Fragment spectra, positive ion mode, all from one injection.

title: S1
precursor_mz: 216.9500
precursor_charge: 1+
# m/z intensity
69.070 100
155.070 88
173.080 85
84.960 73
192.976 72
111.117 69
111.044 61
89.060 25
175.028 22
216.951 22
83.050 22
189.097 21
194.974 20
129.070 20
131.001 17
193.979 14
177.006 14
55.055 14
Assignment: Formula: undetermined. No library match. RT = 1.1 min

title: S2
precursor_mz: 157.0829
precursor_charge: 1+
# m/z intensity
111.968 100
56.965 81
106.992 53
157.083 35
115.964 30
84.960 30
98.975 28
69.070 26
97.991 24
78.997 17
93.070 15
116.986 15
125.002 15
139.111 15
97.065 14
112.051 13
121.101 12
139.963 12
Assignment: Best ion formula, uncertain: C6H14NaO3+. This scan alone may not settle the call. Some main peaks are unassigned, so the spectrum may be mixed. RT = 1.1 min

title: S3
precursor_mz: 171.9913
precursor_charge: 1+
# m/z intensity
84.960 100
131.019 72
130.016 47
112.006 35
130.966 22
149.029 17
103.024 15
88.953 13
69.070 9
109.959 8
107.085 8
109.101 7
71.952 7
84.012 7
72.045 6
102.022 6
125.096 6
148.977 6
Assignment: Reads as inorganic or metal-containing ion. This scan alone may not settle the call. Confidence 0.78. RT = 1.1 min

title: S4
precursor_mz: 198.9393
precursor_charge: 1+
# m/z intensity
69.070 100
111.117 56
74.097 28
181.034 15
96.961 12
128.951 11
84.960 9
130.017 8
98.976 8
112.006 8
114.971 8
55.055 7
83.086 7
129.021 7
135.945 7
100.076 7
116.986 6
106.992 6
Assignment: Formula: undetermined. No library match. RT = 1.1 min

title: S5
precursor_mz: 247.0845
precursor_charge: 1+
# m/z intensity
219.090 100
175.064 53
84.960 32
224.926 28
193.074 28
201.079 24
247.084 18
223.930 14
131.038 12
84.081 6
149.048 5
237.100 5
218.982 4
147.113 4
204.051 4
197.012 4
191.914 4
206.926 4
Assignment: Likely calcium adduct ion: CaC9H19O5+. Confidence 0.56. RT = 1.1 min

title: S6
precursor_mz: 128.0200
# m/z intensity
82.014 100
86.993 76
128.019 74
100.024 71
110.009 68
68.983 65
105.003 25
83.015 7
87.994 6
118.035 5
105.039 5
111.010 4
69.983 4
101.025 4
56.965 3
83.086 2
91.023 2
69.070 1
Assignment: Likely magnesium adduct ion: MgC3H6NO3+. Confidence 0.56. RT = 1.1 min

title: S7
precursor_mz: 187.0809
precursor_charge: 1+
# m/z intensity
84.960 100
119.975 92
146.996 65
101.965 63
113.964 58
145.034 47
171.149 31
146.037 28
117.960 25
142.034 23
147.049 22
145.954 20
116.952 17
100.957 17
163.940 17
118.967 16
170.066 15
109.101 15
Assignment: Neutral losses: C3H6 to 145.034. Fragments with one fitting formula: 109.101 C8H13+. Formula: undetermined. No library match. RT = 1.1 min

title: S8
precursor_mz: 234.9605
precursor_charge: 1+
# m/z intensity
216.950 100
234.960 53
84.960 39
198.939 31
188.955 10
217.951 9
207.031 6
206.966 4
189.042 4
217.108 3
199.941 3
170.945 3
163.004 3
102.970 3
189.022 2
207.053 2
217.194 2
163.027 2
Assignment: Reads as inorganic or metal-containing ion. Confidence 0.80. RT = 1.1 min

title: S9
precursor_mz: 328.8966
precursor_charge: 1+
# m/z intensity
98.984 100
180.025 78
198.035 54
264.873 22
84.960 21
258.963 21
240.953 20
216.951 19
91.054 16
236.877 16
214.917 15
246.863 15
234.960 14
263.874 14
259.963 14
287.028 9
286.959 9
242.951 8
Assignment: Reads as inorganic or metal-containing ion. This scan alone may not settle the call. Confidence 0.78. RT = 1.1 min

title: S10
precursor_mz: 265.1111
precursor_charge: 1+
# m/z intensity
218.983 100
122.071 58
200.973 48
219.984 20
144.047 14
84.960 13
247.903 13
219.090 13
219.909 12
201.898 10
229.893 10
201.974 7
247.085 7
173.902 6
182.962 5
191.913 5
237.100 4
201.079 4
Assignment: Ion formula C12H17N4OS+; adduct and structure open. Some main peaks are unassigned, so the spectrum may be mixed. RT = 1.1 min

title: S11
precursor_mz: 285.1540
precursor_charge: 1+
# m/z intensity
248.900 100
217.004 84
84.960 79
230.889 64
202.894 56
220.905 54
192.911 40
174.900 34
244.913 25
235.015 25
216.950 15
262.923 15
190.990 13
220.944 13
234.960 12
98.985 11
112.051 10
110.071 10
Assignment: Reads as inorganic or metal-containing ion. Confidence 0.80. RT = 1.1 min

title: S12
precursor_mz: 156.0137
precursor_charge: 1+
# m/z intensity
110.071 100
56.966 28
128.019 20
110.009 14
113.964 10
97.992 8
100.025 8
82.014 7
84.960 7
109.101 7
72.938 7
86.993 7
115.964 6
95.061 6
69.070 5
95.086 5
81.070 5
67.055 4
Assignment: Reads as inorganic or metal-containing ion. This scan alone may not settle the call. Confidence 0.77. RT = 1.1 min

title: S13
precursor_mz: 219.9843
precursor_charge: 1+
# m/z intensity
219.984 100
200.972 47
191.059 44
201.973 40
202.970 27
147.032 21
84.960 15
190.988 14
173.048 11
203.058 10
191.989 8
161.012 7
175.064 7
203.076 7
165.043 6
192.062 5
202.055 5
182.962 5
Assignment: Likely iron adduct ion: FeC6H12O3S+. Confidence 0.62. RT = 1.1 min

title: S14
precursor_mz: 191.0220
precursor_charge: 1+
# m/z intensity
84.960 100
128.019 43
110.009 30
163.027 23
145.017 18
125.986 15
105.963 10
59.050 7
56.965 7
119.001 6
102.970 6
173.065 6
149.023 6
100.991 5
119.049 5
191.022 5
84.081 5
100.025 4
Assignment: Likely calcium adduct ion: CaC5H11O5+. Confidence 0.63. RT = 1.1 min

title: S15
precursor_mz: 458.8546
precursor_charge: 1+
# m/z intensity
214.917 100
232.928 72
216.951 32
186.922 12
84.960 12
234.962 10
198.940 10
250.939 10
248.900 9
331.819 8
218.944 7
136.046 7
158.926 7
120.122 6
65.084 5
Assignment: Reads as inorganic or metal-containing ion. Confidence 0.80. RT = 1.2 min

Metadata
Listed for the study as a whole: Bacteria, Fungi
Mass spectrometer: Q Exactive Plus
Material: building material coupon swab
Setting: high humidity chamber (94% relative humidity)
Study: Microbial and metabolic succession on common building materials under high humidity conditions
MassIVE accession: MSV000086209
